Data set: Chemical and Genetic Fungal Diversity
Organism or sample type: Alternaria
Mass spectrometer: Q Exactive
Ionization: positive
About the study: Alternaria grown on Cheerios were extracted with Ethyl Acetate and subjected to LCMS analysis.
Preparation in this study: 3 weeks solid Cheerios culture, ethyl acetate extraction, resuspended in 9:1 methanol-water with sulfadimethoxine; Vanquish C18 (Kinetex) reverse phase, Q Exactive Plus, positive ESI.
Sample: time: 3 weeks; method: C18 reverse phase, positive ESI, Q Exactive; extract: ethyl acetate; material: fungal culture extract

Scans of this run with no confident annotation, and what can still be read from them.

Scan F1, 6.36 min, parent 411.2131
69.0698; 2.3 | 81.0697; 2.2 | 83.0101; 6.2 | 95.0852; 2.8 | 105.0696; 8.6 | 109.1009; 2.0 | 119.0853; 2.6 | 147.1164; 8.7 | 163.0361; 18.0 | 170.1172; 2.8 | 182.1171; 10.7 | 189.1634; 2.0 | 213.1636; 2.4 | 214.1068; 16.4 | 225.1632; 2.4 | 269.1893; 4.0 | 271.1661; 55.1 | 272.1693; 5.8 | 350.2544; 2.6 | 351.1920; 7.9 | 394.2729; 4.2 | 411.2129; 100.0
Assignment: Ion C23H32NaO5+, likely [M+Na]+ of C23H32O5; structure open.
Fragment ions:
411.2129 = precursor
351.1920 = C21H28NaO3+ (C2H4O2 lost)
271.1661 = C16H24NaO2+
269.1893 = C19H25O+
225.1632 = C17H21+
213.1636 = C16H21+
163.0361 = C7H8NaO3+
147.1164 = C11H15+
119.0853 = C9H11+
105.0696 = C8H9+
95.0852 = C7H11+
83.0101 = C2H4NaO2+
69.0698 = C5H9+
Chance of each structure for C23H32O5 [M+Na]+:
Tricycloalternarene b, CC(=O)OCC(C)=CCCC(C)C1=CCC2(C)OC3=C(CC12)C(=O)C(O)CC3: 11%
not listed: 89%

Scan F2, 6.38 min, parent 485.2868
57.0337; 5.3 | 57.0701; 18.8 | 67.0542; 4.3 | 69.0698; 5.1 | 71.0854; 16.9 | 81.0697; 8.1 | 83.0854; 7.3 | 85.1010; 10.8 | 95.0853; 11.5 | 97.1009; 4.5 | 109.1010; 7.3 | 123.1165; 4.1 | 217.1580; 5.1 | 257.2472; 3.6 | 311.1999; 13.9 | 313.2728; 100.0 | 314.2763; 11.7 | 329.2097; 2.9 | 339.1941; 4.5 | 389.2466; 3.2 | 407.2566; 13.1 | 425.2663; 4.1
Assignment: Tentatively the lipid LPG 16:0 (C22H45O9P, [M+H]+).
Fragment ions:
425.2663 = C20H42O7P+ (C2H4O2 lost)
313.2728 = C19H37O3+
217.1580 = C15H21O+
123.1165 = C9H15+
109.1010 = C8H13+
97.1009 = C7H13+
95.0853 = C7H11+
85.1010 = C6H13+
83.0854 = C6H11+
81.0697 = C6H9+
71.0854 = C5H11+
69.0698 = C5H9+
67.0542 = C5H7+
57.0701 = C4H9+
57.0337 = C3H5O+

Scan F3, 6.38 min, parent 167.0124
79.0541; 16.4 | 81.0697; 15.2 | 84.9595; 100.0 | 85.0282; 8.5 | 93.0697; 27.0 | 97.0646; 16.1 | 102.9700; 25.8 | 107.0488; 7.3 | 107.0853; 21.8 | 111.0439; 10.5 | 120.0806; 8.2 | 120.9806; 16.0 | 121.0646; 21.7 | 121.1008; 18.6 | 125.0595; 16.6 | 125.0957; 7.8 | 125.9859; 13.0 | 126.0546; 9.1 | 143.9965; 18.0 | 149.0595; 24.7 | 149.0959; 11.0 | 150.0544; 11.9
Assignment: Likely inorganic or metal-containing ion. A better scan would help confirm this.

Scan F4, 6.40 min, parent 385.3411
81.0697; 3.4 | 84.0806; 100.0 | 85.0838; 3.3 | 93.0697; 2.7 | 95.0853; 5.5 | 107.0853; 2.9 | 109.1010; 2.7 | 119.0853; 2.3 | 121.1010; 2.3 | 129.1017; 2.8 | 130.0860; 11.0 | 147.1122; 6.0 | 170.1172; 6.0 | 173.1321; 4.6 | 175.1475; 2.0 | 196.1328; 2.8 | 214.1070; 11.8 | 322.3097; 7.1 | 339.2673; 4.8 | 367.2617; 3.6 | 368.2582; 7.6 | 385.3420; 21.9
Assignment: [M+H]+ of C22H44N2O3; probably Ornithine-C17:0, CCCCCCCCCCCCCCCCC(=O)NC(CCCN)C(=O)O or a near isomer. Class: Carboxylic acids and derivatives.
Fragment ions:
385.3420 = precursor
322.3097 = C21H40NO+ (CH5NO2 lost)
173.1321 = C13H17+
170.1172 = C9H16NO2+
147.1122 = C6H15N2O2+
130.0860 = C6H12NO2+
95.0853 = C7H11+
84.0806 = C5H10N+

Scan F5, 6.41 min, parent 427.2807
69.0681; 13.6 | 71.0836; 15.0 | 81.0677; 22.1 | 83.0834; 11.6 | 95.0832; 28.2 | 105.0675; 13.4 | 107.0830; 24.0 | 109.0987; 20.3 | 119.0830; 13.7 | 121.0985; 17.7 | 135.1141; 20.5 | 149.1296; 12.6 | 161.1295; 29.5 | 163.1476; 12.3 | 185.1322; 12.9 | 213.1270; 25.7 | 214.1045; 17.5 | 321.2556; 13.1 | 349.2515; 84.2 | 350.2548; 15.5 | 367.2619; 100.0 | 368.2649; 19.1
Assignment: Fragments with one fitting formula: 163.1476 C12H19+. Formula candidates: C25H40NaO4+ 0.14. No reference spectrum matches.

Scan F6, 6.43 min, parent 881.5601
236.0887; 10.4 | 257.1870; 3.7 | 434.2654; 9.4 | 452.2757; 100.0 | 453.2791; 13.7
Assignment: Tentatively Antibiotic PF 1052, CCC(C)C1C(=O)C(=C(O)C2C3C(C)CC(C)CC3C=CC2C2(C)OC2C)C(=O)N1C or a related isomer (C26H39NO4, [2M+Na]+). Another ion of the same compound would help confirm this.
Fragment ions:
452.2757 = C26H39NNaO4+
434.2654 = C26H37NNaO3+
236.0887 = C10H15NNaO4+

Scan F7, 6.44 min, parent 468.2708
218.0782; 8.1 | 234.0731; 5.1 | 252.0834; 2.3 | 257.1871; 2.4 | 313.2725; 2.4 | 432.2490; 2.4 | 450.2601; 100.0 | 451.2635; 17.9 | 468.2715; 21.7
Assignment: Ion C26H39NNaO5+, likely [M+Na]+ of C26H39NO5; structure open.
Fragment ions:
468.2715 = precursor
450.2601 = C26H37NNaO4+ (H2O lost)
234.0731 = C10H13NNaO4+
218.0782 = C10H13NNaO3+

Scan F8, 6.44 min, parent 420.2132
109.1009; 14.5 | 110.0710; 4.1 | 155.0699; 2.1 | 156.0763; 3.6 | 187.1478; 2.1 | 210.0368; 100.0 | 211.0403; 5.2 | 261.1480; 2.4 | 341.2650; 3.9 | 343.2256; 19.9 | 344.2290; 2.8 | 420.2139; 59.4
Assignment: Best ion formula, uncertain: C24H31NNaO4+. May be an in-source fragment. Much of the strong signal is not assigned to this ion.
